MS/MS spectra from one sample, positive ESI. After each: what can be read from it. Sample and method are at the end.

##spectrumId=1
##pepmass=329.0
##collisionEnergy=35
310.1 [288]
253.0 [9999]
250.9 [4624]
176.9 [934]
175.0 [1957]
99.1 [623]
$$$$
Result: Reads as inorganic or metal-containing ion. RT 2187 s.

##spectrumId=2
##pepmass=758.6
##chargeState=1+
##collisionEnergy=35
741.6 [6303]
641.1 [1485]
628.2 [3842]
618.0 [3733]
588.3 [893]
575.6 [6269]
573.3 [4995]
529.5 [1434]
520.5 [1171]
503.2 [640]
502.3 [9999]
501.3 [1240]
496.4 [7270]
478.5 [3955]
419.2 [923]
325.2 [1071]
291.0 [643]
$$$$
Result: Best ion formula, uncertain: C42H81NO8P+. This scan alone may not settle the call. RT 2185 s.

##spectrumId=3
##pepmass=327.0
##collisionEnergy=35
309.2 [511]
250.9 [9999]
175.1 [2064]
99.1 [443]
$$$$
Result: Reads as inorganic or metal-containing ion. This scan alone may not settle the call. RT 2185 s.

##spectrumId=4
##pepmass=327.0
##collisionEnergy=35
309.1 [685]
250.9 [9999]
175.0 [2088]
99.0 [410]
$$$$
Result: Reads as inorganic or metal-containing ion. This scan alone may not settle the call. RT 2189 s.

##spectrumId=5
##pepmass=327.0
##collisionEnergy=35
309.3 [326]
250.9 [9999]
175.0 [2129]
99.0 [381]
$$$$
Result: Reads as inorganic or metal-containing ion. RT 2184 s.

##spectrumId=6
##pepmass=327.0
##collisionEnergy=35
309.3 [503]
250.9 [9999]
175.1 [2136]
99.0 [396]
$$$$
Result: Reads as inorganic or metal-containing ion. RT 2187 s.

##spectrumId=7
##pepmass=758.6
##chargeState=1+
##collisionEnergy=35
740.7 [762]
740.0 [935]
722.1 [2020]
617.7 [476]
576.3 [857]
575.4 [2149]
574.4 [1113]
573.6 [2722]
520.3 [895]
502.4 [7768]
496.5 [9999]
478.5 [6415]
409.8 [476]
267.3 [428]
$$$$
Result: Tentatively the lipid PC 34:2 (C42H80NO8P, [M+H]+). RT 2188 s.

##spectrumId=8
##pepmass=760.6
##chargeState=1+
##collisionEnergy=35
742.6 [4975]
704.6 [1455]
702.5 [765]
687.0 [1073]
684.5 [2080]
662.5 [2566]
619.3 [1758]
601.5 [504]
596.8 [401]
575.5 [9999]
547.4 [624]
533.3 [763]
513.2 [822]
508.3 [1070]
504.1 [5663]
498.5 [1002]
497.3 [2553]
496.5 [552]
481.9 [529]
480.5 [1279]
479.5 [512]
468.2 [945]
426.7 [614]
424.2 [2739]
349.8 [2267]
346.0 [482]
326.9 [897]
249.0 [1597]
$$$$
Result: Best ion formula, uncertain: C42H81NO8P+. What was isolated is the M+2 isotope of that ion. RT 2191 s.

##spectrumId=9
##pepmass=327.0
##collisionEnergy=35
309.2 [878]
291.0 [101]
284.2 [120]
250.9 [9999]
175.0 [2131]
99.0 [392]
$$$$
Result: Reads as inorganic or metal-containing ion. This scan alone may not settle the call. RT 2190 s.

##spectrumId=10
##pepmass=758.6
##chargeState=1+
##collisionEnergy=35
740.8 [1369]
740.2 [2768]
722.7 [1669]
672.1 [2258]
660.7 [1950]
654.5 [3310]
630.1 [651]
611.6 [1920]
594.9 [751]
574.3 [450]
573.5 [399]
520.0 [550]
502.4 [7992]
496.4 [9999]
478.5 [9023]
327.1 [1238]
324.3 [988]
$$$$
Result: Best ion formula, uncertain: C42H81NO8P+. RT 2186 s.

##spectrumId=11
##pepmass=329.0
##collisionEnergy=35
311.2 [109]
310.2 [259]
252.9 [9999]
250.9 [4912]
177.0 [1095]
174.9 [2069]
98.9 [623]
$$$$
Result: Reads as inorganic or metal-containing ion. RT 2189 s.

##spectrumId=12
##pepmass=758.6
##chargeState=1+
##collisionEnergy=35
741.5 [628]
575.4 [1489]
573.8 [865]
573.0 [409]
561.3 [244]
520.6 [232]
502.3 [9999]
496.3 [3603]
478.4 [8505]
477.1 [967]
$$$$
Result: Best ion formula, uncertain: C42H81NO8P+. This scan alone may not settle the call. RT 2183 s.

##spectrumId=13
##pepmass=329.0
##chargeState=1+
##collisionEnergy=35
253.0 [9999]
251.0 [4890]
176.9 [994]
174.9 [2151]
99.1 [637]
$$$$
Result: Reads as inorganic or metal-containing ion. RT 2182 s.

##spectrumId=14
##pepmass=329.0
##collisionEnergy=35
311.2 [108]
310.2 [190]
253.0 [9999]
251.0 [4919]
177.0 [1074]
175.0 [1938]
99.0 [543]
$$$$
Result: Reads as inorganic or metal-containing ion. RT 2185 s.

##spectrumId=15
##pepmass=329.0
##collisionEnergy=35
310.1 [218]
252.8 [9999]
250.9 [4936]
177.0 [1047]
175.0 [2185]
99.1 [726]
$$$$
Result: Reads as inorganic or metal-containing ion. This scan alone may not settle the call. RT 2184 s.

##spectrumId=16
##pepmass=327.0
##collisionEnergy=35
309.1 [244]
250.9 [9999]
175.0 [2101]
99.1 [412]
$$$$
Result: Reads as inorganic or metal-containing ion. RT 2180 s.

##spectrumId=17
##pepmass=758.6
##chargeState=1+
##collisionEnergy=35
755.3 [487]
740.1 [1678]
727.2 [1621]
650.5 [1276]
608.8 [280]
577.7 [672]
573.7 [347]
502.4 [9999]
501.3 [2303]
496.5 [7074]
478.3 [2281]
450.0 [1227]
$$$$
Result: Best ion formula, uncertain: C42H81NO8P+. This scan alone may not settle the call. RT 2190 s.

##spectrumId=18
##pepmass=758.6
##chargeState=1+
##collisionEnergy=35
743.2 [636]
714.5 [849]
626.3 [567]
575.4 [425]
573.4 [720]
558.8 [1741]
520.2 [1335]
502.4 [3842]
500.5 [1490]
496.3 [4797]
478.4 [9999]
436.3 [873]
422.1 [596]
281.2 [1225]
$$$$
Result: Best ion formula, uncertain: C42H81NO8P+. This scan alone may not settle the call. RT 2181 s.

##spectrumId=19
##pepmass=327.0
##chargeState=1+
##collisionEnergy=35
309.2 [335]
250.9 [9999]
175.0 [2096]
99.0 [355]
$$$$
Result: Reads as inorganic or metal-containing ion. This scan alone may not settle the call. RT 2182 s.

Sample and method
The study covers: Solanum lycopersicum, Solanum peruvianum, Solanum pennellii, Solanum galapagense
Instrument: LTQ-FT (Thermo Fisher Scientific)
Sample: cultivar: LA3858; organism: Solanum peruvianum; tissue: fruit
Study: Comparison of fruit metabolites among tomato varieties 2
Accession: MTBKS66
